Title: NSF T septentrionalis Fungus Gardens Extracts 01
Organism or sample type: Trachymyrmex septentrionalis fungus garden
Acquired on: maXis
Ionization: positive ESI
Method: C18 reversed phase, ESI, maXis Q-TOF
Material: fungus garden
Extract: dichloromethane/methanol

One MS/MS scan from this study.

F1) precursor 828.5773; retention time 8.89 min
181.120=4.99 184.073=100.00(C5H15NO4P+) 184.129=9.78 185.074=12.83 198.138=5.77 219.141=5.18 231.130=6.29 233.139=6.09(C11H21O5+) 239.243=6.09 250.057=5.57 281.142=5.31 293.975=5.18 323.152=5.90 336.038=5.05 381.188=6.16 412.215=6.74 423.364=5.96 424.143=5.96 566.540=8.62 572.469=5.90(C36H62NO4+) 575.481=6.54(C33H68O5P+) 577.526=7.90 598.492=5.77 601.558=5.51 674.477=6.29(C36H69NO8P+) 742.763=6.22 762.509=5.44(C43H73NO8P+) 768.551=6.03(C43H79NO8P+) 781.545=5.31 825.456=5.05 825.972=24.50 826.323=5.57 826.509=7.06 826.578=7.06 826.700=6.93 826.968=10.24
Ion formula probably C45H83NO10P+. A better scan would help confirm this. Confidence 0.70.
